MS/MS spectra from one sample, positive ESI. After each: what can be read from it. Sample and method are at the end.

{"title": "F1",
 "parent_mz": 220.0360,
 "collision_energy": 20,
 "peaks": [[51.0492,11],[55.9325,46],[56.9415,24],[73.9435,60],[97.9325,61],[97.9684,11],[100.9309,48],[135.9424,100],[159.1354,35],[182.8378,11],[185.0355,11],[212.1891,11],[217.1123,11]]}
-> Likely inorganic or metal-containing ion. Elutes at 1796 s.

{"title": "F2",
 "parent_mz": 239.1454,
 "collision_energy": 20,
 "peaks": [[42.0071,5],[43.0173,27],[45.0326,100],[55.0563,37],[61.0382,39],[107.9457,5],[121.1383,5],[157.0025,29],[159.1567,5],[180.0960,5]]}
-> [M+H]+ of C10H22O6, probably pentaethylene glycol, OCCOCCOCCOCCOCCO. Likely class: Organooxygen compounds. This scan alone may not settle the call. Elutes at 1796 s.
Candidates for C10H22O6 [M+H]+, with the chance of each: pentaethylene glycol, OCCOCCOCCOCCOCCO 72% | none of these 28%
Annotated peaks: 45.0326 C2H5O+ | 43.0173 C2H3O+

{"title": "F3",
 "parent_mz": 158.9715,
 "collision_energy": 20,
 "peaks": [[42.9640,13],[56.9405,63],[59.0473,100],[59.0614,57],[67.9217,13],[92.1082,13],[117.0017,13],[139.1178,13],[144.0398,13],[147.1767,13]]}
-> Likely inorganic or metal-containing ion. This scan alone may not settle the call. Elutes at 1796 s.

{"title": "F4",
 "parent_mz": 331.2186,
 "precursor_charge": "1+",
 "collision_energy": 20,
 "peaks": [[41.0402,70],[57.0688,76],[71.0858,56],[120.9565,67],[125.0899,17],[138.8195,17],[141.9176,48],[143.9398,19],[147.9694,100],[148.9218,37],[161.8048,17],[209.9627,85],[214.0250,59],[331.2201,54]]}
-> Low-mass fragments fit 71.0858 C5H11+, 57.0688 C4H9+, 41.0402 C3H5+. No confident formula. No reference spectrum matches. Elutes at 1796 s.

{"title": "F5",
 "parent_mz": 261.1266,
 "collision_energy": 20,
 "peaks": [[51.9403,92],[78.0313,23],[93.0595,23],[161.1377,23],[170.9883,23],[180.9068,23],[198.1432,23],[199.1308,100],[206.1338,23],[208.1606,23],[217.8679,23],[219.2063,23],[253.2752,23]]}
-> Ion formula probably C10H22NaO6+. Another ion of the same compound would help confirm this. Some main peaks are unassigned, so the spectrum may be mixed. Elutes at 1796 s.

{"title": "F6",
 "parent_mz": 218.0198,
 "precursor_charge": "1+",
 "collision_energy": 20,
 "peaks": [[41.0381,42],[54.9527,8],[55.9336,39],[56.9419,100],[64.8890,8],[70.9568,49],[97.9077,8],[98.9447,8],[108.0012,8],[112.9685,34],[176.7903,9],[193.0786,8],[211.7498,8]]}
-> Likely inorganic or metal-containing ion. Elutes at 1797 s.

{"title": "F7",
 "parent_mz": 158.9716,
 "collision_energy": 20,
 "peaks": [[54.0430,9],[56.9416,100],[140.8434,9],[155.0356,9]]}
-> Likely inorganic or metal-containing ion. Elutes at 1797 s.

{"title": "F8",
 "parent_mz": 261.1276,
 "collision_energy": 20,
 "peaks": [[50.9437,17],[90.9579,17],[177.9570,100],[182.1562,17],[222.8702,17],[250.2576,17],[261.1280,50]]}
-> Composition C10H22NaO6+; not identified further. Another ion of the same compound would help confirm this. Some main peaks are unassigned, so the spectrum may be mixed. Elutes at 1797 s.

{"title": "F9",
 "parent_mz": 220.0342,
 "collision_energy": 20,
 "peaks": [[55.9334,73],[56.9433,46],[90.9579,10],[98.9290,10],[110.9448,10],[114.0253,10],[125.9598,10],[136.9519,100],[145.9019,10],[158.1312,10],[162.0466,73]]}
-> Likely inorganic or metal-containing ion. Elutes at 1797 s.

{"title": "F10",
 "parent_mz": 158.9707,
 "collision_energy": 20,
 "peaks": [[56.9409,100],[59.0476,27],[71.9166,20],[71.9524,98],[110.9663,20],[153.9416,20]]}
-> Likely inorganic or metal-containing ion. Elutes at 1798 s.

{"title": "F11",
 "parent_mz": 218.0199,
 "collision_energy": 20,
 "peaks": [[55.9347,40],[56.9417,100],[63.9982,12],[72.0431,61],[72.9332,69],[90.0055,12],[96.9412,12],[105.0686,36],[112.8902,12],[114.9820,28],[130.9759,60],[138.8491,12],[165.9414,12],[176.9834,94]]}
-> Likely inorganic or metal-containing ion. Elutes at 1798 s.

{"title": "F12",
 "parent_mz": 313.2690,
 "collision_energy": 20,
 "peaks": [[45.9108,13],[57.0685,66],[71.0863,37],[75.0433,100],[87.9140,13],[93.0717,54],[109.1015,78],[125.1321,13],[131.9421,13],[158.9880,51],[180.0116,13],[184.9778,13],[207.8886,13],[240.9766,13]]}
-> Composition C19H37O3+; not identified further. This scan alone may not settle the call. Elutes at 1798 s.
Annotated peaks: 125.1321 C9H17+ | 109.1015 C8H13+ | 75.0433 C3H7O2+ | 71.0863 C5H11+ | 57.0685 C4H9+

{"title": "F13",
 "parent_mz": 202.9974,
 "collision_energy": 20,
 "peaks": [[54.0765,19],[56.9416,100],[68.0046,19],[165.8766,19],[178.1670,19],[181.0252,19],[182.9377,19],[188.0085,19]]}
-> Likely inorganic or metal-containing ion. This scan alone may not settle the call. Elutes at 1798 s.

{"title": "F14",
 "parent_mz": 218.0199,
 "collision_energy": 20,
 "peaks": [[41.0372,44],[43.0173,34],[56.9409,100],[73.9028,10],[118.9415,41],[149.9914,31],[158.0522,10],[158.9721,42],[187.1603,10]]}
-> Likely inorganic or metal-containing ion. This scan alone may not settle the call. Elutes at 1799 s.

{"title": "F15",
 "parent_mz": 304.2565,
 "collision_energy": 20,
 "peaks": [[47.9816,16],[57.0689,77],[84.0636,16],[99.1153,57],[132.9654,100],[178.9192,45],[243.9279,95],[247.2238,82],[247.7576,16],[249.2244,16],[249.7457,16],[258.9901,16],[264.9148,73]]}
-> Ion formula probably C18H35NNaO+. Another ion of the same compound would help confirm this. Some main peaks are unassigned, so the spectrum may be mixed. Elutes at 1799 s.

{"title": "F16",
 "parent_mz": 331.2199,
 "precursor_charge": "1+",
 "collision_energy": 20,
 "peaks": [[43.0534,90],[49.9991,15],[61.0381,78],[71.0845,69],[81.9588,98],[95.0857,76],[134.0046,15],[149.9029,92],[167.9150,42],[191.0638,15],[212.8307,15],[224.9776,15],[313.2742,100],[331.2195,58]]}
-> Low-mass fragments fit 95.0857 C7H11+, 71.0845 C5H11+, 43.0534 C3H7+. No confident formula. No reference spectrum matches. Elutes at 1799 s.

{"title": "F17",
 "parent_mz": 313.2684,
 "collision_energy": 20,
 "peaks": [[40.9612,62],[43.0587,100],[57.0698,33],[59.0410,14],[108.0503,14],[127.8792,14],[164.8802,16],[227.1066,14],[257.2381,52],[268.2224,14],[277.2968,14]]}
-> Composition C19H37O3+; not identified further. This scan alone may not settle the call. Some main peaks are unassigned, so the spectrum may be mixed. Elutes at 1799 s.

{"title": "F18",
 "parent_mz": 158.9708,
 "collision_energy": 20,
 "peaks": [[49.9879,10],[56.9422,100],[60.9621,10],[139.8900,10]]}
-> Likely inorganic or metal-containing ion. Elutes at 1799 s.

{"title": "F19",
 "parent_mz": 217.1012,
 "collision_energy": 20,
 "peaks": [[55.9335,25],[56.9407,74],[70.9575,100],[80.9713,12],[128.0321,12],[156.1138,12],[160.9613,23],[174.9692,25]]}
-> Likely inorganic or metal-containing ion. Elutes at 1799 s.

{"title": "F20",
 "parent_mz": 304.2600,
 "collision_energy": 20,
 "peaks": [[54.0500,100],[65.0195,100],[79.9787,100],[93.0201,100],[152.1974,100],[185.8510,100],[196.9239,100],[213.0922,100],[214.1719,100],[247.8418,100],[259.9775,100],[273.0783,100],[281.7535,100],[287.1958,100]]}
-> Ion formula probably C18H35NNaO+. Another ion of the same compound would help confirm this. Some main peaks are unassigned, so the spectrum may be mixed. Elutes at 1800 s.

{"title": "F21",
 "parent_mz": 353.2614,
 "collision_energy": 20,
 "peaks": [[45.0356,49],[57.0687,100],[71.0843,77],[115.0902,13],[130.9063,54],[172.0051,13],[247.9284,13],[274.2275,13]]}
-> Low-mass fragments fit 71.0843 C5H11+, 57.0687 C4H9+. No confident formula. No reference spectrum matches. Elutes at 1800 s.

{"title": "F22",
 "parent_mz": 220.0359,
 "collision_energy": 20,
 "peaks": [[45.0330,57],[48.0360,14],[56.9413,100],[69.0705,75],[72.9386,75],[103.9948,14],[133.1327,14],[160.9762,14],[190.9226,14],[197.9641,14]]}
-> Probably not a sample metabolite as such: iron adduct ion, FeC7H16O4+. This scan alone may not settle the call. Elutes at 1800 s.

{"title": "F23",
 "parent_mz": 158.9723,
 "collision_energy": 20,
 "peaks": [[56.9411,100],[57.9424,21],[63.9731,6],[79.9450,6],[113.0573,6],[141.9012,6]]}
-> Likely inorganic or metal-containing ion. Elutes at 1800 s.

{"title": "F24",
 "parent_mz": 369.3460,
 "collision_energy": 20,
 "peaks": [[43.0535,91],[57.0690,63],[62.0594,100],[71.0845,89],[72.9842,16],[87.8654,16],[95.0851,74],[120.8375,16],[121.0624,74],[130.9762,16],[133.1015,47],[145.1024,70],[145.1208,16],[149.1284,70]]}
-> Formula candidates: C22H45N2O2+ (60% of fragment height). The first would be C22H44N2O2 as [M+H]+. Assuming C22H45N2O2+: assigned ions: 149.1284 C6H17N2O2+, 145.1208 C8H17O2+, 133.1015 C10H13+, 121.0624 C8H9O+, 95.0851 C7H11+, 71.0845 C5H11+, 62.0594 C2H8NO+, 57.0690 C4H9+, 43.0535 C3H7+. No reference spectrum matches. Elutes at 1800 s.

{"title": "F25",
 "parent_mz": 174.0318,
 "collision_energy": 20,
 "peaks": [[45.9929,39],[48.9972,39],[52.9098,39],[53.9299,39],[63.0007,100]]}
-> Ion formula probably C5H8N3O2S+. Elutes at 1801 s.
Candidates for C5H7N3O2S [M+H]+, with the chance of each: Tiazotic acid, Cc1nc(SCC(=O)O)n[nH]1 38% | none of these 62%

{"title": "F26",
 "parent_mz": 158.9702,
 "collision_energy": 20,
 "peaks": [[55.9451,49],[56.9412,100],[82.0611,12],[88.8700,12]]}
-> Likely inorganic or metal-containing ion. Elutes at 1801 s.

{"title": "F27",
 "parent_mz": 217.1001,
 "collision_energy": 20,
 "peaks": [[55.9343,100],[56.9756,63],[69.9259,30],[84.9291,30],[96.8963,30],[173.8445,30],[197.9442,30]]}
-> Likely inorganic or metal-containing ion. This scan alone may not settle the call. Elutes at 1801 s.

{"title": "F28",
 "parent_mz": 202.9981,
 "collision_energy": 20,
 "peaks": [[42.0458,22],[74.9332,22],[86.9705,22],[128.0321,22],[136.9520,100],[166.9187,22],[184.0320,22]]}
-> Likely inorganic or metal-containing ion. Elutes at 1801 s.

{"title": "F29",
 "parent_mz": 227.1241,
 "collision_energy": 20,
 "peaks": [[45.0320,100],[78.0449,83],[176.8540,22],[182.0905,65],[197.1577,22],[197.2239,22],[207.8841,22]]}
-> Ion formula probably C12H19O4+. This scan alone may not settle the call. Elutes at 1801 s.
Candidates for C12H18O4 [M+H]+, with the chance of each: (5-acetyloxy-2,2-dimethylpent-3-ynyl) propanoate, CCC(=O)OCC(C)(C)C#CCOC(C)=O 4% | 2-(cyclohexa-1,5-dien-1-ylmethoxy)oxane-3,5-diol, OC1COC(OCC2=CCCC=C2)C(O)C1 3% | (5-acetyloxy-2-bicyclo[2.2.1]heptanyl) propanoate, CCC(=O)OC1CC2CC1CC2OC(C)=O 3% | none of these 90%
Annotated peaks: 45.0320 C2H5O+

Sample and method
Organism or sample type: Homo sapiens
MS platform: Bruker TIMS tof MS
Preparation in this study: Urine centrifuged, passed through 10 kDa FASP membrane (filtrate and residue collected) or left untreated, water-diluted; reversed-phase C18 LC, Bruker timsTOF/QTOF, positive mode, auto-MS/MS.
This injection: extract: untreated raw urine; material: urine; chromatography: Reversed phase; Bruker Intensity Solo 1.8 C18-2 (2.1 × 100 mm 1.8 μm 90 Å); factor: Metabolite peak Area
Dataset: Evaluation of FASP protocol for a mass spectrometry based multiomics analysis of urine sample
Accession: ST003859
